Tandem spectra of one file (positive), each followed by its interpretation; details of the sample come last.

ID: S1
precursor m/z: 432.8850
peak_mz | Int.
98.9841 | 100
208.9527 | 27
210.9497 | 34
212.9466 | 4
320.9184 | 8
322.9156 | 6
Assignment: Reads as inorganic or metal-containing ion. (p = 0.80). RT 30.8 min.

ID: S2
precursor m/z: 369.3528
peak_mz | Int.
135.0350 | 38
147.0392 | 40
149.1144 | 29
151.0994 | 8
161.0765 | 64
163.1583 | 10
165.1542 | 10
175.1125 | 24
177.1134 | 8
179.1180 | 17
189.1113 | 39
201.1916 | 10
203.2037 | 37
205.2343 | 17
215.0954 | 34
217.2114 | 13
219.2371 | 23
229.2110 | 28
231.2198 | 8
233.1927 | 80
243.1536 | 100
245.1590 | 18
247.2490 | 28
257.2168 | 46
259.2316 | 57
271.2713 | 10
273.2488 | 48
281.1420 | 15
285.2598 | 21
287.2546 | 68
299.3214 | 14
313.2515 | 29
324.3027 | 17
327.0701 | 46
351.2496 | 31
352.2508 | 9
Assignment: Tentative composition C27H45+. This scan alone may not settle the call. Much of the strong signal is not assigned to this ion. RT 31.9 min.

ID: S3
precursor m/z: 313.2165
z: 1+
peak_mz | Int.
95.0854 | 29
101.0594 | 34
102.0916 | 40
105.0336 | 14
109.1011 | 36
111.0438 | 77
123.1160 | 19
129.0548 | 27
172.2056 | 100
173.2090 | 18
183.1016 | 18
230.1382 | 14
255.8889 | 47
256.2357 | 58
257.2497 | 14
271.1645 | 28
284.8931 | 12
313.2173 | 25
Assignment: Tentative composition C21H29O2+. This scan alone may not settle the call. RT 31.5 min.

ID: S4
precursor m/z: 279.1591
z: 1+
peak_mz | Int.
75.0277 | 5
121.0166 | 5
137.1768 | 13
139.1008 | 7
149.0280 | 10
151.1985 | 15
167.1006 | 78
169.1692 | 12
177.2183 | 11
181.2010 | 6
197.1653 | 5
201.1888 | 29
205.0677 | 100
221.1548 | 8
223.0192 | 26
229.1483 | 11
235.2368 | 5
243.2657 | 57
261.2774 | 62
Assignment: The ion is C16H23O4+. This scan alone may not settle the call. Much of the strong signal is not assigned to this ion. RT 30.7 min.

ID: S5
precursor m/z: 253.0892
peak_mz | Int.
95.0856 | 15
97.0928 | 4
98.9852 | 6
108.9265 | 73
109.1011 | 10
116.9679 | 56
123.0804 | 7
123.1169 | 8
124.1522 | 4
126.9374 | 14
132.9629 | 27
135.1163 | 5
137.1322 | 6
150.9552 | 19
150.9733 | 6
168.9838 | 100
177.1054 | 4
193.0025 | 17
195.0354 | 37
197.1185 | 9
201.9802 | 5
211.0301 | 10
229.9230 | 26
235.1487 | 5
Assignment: By mass alone: 135.1163 C10H15+, 123.1169 C9H15+, 123.0804 C8H11O+, 109.1011 C8H13+, 95.0856 C7H11+. No confident formula. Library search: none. RT 30.9 min.

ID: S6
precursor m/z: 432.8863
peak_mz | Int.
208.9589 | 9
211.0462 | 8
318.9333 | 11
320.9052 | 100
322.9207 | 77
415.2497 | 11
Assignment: Reads as inorganic or metal-containing ion. (p = 0.80). RT 31.9 min.

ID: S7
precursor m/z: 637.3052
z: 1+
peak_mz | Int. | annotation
147.1167 | 14 | C11H15+
239.0460 | 8 | C11H12O4P+
295.1088 | 4 | C15H20O4P+
337.0229 | 58 | C11H15O8P2+
393.0855 | 74 | C15H23O8P2+
469.1169 | 22 | C21H27O8P2+
525.1789 | 85 | C25H35O8P2+
581.2414 | 100 | C29H43O8P2+
637.3017 | 4 | C33H51O8P2+ precursor
Assignment: Tentative composition C33H51O8P2+. (p = 0.58). RT 31.2 min.
Chance of each structure for C33H50O8P2 [M+H]+: 0.28 CC(C)(C)c1ccc(OP2(=O)OCC3(CO2)COP(=O)(Oc2ccc(C(C)(C)C)cc2C(C)(C)C)OC3)c(C(C)(C)C)c1 | 0.72 not listed

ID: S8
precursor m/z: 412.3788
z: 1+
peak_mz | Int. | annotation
255.2646 | 11 | 
272.2014 | 16 | 
312.2523 | 100 | C18H34NO3+
356.3398 | 6 | 
Assignment: Tentative composition C25H50NO3+. (p = 0.86). RT 31.4 min.

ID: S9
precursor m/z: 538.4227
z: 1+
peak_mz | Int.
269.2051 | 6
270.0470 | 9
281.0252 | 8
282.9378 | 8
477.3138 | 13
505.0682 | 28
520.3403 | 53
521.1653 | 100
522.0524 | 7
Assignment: The ion is C28H61NO6P+. This scan alone may not settle the call. Much of the strong signal is not assigned to this ion. RT 31.2 min.

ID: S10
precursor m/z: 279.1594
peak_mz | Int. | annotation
95.0858 | 19 | C7H11+
109.1018 | 12 | C8H13+
121.1018 | 8 | C9H13+
145.1010 | 8 | C11H13+
149.0230 | 100 | C8H5O3+
153.1729 | 7 | 
174.9991 | 14 | 
220.9156 | 10 | 
261.1620 | 11 | 
261.2219 | 17 | 
268.7295 | 8 | 
273.8758 | 7 | 
275.2863 | 7 | 
Assignment: Likely formula C16H22O4 ([M+H]+, ion C16H23O4+). This scan alone may not settle the call. (p = 0.93). RT 31.7 min.
Chance of each structure for C16H22O4 [M+H]+: 0.30 Dibutyl phthalate, CCCCOC(=O)c1ccccc1C(=O)OCCCC | 0.04 Diisobutyl phthalate, CC(C)COC(=O)c1ccccc1C(=O)OCC(C)C | 0.03 Octyl hydrogen phthalate, CCCCCCCCOC(=O)c1ccccc1C(=O)O | 0.63 not listed

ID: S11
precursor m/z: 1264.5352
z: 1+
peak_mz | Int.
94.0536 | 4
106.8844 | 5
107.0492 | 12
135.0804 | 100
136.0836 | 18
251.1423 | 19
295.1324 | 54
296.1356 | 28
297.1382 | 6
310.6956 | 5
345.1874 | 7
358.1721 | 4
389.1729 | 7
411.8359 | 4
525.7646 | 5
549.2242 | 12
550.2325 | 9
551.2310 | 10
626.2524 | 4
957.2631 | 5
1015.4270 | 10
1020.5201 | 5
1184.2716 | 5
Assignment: By mass alone: 135.0804 C9H11O+, 107.0492 C7H7O+. No confident formula. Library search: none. RT 31.9 min.

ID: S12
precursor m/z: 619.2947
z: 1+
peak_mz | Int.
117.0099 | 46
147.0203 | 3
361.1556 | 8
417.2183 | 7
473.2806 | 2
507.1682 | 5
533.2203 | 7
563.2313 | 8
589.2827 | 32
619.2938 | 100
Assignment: Losses from the precursor: CH2O to 589.2827, C4H8 to 563.2313. Candidate ion formulas, none certain: C33H49O7P2+ (score 0.21, explains 100%). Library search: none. RT 30.7 min.

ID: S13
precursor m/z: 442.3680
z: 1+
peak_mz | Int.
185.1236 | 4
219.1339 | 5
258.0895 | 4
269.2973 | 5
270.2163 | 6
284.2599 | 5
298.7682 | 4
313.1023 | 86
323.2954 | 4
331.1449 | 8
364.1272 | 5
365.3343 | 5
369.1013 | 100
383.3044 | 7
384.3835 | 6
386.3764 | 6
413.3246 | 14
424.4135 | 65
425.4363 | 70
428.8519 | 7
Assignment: Tentative composition C29H48NO2+. This scan alone may not settle the call. Much of the strong signal is not assigned to this ion. RT 31.3 min.

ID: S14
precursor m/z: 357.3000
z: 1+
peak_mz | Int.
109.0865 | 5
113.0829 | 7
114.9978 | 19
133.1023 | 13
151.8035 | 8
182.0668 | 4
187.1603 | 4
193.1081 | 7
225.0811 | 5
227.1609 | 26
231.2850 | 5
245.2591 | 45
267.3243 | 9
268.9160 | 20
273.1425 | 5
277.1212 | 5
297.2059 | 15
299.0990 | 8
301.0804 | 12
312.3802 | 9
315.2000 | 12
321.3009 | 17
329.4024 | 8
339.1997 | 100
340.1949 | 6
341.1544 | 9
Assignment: Tentative composition C21H41O4+. This scan alone may not settle the call. RT 30.5 min.

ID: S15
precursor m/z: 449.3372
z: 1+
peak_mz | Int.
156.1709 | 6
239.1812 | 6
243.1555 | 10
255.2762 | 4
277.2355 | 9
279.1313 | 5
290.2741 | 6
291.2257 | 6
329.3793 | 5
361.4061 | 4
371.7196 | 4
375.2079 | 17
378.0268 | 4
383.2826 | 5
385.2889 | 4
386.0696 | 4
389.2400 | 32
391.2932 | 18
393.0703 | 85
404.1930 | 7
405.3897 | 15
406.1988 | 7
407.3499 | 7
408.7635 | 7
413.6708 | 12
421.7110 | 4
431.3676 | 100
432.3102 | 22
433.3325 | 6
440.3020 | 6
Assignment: Tentative composition C26H45N2O4+. RT 30.6 min.

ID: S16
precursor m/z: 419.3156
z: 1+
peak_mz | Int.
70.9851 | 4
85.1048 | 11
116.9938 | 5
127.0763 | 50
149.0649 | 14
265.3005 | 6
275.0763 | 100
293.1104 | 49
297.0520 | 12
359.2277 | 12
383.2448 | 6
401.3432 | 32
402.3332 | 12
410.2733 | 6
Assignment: The ion is C26H43O4+. This scan alone may not settle the call. Much of the strong signal is not assigned to this ion. RT 31.3 min.

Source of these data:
Species: Homo sapiens
Acquired on: LTQ Orbitrap Velos
Method: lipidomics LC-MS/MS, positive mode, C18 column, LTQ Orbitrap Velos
Treatment: mock infection
Extract: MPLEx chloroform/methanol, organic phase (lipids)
Material: cultured lung cells, lipid extract
Time: 12 h
Strain: Calu-3
Data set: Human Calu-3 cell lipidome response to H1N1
Tags: omics, lipidomics, H7N9
Accession: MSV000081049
